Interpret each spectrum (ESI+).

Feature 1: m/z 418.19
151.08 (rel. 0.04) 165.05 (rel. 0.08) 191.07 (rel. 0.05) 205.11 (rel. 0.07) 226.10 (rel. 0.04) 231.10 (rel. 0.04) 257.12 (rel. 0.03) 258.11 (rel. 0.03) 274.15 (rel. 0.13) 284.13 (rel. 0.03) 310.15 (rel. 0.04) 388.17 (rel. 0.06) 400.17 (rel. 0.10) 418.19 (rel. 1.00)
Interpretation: Best ion formula, uncertain: C22H28NO7+. Estimated probability 0.60. Retention 135 s.

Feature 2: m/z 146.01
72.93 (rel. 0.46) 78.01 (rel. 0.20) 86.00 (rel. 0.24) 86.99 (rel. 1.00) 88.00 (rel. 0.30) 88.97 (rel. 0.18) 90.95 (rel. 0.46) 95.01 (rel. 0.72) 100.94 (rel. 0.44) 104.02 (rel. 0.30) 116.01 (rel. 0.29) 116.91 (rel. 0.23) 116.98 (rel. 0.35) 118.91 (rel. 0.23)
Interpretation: Likely inorganic or metal-containing ion. A better scan would help confirm this. Estimated probability 0.77. Retention 140 s.

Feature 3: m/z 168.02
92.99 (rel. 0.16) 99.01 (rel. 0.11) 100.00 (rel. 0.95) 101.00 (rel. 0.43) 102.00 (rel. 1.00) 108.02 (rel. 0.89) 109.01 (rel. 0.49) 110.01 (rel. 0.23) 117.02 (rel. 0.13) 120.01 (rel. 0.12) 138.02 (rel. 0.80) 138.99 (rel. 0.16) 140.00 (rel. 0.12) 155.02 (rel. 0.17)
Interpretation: Reads as magnesium adduct ion (MgC5H8N2OS+). Estimated probability 0.67. Retention 142 s.

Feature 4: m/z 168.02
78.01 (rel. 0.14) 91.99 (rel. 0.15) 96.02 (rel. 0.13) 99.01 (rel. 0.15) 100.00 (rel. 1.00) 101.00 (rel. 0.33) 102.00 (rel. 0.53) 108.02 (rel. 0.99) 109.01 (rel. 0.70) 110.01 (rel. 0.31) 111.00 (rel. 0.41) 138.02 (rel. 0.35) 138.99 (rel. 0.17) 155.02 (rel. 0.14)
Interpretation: Reads as magnesium adduct ion (MgC5H8N2OS+). Estimated probability 0.67. Retention 143 s.

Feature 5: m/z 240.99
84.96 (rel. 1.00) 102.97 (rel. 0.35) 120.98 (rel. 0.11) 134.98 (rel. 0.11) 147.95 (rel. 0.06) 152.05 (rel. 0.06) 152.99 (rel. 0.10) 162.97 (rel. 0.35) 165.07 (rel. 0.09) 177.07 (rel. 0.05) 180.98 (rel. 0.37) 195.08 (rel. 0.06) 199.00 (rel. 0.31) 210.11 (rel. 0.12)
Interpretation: Likely inorganic or metal-containing ion. A better scan would help confirm this. Estimated probability 0.69. Retention 146 s.

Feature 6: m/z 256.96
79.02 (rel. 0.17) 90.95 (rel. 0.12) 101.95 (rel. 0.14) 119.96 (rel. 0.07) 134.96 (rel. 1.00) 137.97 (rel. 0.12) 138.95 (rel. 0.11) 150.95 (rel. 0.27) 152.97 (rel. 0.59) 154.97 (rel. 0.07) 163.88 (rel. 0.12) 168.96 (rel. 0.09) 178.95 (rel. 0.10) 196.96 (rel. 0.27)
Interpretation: Likely inorganic or metal-containing ion. Estimated probability 0.80. Retention 147 s.

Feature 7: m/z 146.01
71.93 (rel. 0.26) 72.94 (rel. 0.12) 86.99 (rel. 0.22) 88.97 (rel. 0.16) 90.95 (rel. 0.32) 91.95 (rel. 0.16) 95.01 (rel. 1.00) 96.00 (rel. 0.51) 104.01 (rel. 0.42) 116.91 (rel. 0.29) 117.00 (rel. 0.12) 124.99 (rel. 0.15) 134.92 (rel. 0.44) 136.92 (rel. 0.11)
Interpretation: Likely inorganic or metal-containing ion. A better scan would help confirm this. Estimated probability 0.76. Retention 151 s.

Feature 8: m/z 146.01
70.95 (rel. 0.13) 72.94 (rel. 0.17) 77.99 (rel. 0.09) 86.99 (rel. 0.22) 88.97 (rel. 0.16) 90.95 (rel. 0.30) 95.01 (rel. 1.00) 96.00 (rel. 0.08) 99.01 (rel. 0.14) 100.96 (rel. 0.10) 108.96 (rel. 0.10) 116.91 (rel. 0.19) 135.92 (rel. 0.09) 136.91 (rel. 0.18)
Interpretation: Likely inorganic or metal-containing ion. A better scan would help confirm this. Estimated probability 0.78. Retention 155 s.

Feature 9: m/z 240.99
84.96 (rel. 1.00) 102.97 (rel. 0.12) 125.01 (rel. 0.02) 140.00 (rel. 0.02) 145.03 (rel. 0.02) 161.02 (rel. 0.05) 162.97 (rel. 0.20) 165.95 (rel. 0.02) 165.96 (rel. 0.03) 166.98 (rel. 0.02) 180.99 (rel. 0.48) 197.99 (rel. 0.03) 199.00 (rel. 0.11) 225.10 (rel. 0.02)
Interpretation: Likely inorganic or metal-containing ion. Estimated probability 0.80. Retention 160 s.

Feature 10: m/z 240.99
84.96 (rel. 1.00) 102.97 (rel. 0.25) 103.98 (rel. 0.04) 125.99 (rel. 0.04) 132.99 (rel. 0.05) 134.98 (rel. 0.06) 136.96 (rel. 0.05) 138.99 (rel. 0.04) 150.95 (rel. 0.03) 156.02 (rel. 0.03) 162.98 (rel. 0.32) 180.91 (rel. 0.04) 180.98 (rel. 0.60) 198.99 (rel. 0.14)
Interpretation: Likely inorganic or metal-containing ion. Estimated probability 0.80. Retention 161 s.

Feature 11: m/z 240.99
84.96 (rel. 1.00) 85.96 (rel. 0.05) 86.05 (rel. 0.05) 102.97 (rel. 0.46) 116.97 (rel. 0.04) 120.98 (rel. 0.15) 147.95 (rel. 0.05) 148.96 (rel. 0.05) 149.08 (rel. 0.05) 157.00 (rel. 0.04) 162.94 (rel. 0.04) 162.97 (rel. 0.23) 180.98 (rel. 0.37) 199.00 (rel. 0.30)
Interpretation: Likely inorganic or metal-containing ion. Estimated probability 0.80. Retention 163 s.

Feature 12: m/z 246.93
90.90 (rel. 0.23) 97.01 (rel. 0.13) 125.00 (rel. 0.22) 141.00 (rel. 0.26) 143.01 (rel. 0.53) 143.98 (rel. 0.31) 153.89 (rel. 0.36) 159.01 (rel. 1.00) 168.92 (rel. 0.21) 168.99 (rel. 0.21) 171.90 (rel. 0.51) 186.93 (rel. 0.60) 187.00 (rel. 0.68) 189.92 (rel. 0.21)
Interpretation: Likely inorganic or metal-containing ion. A better scan would help confirm this. Estimated probability 0.75. Retention 164 s.

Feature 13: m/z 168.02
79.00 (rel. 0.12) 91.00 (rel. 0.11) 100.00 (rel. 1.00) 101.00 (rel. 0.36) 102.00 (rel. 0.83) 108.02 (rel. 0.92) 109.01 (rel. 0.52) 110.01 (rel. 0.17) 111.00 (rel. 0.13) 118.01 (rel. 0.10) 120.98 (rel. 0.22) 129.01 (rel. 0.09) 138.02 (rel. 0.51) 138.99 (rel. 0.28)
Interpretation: Reads as magnesium adduct ion (MgC5H8N2OS+). Estimated probability 0.67. Retention 164 s.

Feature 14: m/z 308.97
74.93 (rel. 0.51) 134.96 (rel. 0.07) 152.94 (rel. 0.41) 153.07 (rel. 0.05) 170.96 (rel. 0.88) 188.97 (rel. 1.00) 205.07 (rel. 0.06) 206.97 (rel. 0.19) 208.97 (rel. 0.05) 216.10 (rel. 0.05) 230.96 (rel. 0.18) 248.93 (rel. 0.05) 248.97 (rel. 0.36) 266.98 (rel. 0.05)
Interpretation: Likely inorganic or metal-containing ion. Estimated probability 0.80. Retention 164 s.

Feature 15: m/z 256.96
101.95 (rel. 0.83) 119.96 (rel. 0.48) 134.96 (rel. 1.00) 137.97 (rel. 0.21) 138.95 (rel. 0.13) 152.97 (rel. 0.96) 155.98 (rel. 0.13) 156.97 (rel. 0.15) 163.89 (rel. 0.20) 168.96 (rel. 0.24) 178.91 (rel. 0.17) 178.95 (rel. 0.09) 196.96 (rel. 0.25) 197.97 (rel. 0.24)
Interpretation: Likely inorganic or metal-containing ion. Estimated probability 0.80. Retention 165 s.

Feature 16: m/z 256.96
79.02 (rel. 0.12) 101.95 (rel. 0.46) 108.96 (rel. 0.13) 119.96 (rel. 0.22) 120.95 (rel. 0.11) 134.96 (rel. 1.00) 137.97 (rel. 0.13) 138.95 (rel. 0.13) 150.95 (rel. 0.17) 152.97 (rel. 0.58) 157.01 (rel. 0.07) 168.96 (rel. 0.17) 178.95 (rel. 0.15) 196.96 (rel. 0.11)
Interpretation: Likely inorganic or metal-containing ion. Estimated probability 0.80. Retention 166 s.

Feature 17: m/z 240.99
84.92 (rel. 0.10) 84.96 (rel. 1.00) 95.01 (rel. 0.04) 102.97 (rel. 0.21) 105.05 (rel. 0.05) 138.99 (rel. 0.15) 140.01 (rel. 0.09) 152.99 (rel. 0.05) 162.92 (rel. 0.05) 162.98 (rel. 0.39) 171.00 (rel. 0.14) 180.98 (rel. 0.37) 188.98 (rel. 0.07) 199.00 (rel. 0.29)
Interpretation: Likely inorganic or metal-containing ion. Estimated probability 0.80. Retention 175 s.

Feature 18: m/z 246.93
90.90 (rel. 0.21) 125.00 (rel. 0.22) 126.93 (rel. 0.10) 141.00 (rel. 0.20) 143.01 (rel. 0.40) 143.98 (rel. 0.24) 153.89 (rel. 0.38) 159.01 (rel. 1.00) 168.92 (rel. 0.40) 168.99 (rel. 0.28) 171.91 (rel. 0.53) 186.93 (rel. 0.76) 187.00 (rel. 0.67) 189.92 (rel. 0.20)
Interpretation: Likely inorganic or metal-containing ion. A better scan would help confirm this. Estimated probability 0.75. Retention 176 s.

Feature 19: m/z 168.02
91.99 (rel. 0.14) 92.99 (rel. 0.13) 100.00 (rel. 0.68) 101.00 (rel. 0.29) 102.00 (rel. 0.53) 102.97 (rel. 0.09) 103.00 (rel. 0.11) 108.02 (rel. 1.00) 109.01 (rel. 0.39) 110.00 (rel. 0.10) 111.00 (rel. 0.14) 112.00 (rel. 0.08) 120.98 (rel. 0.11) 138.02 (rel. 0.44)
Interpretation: Reads as magnesium adduct ion (MgC5H8N2OS+). Estimated probability 0.67. Retention 176 s.

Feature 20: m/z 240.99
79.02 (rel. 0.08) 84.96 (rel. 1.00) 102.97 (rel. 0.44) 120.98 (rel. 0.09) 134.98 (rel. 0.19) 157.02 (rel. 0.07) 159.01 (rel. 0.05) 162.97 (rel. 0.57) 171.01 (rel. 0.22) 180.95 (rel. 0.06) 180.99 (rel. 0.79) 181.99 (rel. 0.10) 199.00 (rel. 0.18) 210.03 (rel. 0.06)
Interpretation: Likely inorganic or metal-containing ion. Estimated probability 0.80. Retention 177 s.

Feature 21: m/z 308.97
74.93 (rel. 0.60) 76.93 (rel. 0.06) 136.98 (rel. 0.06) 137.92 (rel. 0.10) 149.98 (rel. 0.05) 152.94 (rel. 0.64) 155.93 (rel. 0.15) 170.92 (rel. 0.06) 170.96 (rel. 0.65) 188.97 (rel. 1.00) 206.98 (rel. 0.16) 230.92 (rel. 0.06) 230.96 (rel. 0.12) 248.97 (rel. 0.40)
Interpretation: Likely inorganic or metal-containing ion. Estimated probability 0.80. Retention 180 s.

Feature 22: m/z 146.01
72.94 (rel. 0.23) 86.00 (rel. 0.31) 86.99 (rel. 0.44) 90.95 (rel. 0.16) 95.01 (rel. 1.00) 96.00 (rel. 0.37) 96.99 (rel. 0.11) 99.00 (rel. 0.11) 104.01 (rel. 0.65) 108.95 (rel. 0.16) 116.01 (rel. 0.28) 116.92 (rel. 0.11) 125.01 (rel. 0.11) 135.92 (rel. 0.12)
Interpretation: Likely inorganic or metal-containing ion. A better scan would help confirm this. Estimated probability 0.66. Retention 182 s.

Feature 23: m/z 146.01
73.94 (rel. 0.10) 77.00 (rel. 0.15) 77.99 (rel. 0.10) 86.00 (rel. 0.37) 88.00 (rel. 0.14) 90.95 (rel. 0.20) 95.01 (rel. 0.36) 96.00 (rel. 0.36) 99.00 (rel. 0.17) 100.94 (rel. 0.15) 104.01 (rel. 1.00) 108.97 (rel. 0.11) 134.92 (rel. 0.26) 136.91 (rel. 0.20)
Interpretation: Likely inorganic or metal-containing ion. A better scan would help confirm this. Estimated probability 0.70. Retention 183 s.

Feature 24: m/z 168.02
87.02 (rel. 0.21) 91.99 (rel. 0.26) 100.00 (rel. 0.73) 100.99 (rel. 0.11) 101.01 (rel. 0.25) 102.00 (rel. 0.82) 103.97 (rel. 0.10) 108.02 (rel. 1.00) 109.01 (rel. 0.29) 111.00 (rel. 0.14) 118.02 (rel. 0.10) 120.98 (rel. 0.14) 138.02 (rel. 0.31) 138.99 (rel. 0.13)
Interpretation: Reads as magnesium adduct ion (MgC5H8N2OS+). Estimated probability 0.58. Retention 184 s.

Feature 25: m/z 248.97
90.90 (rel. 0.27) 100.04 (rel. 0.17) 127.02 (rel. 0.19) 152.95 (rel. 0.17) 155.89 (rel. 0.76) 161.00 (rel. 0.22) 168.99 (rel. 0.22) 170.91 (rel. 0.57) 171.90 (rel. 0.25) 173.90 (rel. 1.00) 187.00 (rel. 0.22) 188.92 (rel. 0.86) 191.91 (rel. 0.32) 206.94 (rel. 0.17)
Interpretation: Likely inorganic or metal-containing ion. A better scan would help confirm this. Estimated probability 0.70. Retention 184 s.

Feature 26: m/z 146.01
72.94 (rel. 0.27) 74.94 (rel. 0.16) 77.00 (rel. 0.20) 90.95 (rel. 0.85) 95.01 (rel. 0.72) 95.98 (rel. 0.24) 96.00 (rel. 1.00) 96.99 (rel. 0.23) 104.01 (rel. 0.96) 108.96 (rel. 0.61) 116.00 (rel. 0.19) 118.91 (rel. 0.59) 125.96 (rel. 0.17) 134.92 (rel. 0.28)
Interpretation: Likely inorganic or metal-containing ion. A better scan would help confirm this. Estimated probability 0.75. Retention 185 s.

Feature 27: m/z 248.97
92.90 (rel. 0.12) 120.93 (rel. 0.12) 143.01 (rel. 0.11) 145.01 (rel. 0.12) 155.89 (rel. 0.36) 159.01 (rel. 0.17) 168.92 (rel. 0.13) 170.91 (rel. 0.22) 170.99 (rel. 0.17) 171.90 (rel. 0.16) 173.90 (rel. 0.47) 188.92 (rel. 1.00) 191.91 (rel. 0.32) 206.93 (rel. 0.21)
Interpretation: Likely inorganic or metal-containing ion. A better scan would help confirm this. Estimated probability 0.70. Retention 187 s.

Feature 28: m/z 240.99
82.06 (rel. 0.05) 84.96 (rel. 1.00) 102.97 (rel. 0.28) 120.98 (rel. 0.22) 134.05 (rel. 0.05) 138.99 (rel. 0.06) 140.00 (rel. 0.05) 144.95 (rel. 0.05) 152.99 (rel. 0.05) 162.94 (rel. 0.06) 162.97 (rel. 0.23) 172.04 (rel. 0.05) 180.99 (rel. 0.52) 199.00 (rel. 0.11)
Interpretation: Likely inorganic or metal-containing ion. Estimated probability 0.80. Retention 191 s.

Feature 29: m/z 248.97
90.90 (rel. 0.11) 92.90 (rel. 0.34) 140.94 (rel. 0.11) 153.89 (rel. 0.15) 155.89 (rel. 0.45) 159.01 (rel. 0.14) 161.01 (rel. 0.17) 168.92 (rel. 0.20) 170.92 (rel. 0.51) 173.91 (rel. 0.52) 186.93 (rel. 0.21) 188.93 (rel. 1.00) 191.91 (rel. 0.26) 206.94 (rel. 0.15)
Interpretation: Likely inorganic or metal-containing ion. A better scan would help confirm this. Estimated probability 0.67. Retention 191 s.

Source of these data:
Acquired on: Maxis II HD Bruker q-TOF
Study design: A library of pure natural product standards isolated from various species was analyzed by untargeted LC-MS/MS in positive ion mode to build spectral libraries. of 96-well plates were pooled by column, and blank runs are included.
Sample metadata: run type: standard
Dataset: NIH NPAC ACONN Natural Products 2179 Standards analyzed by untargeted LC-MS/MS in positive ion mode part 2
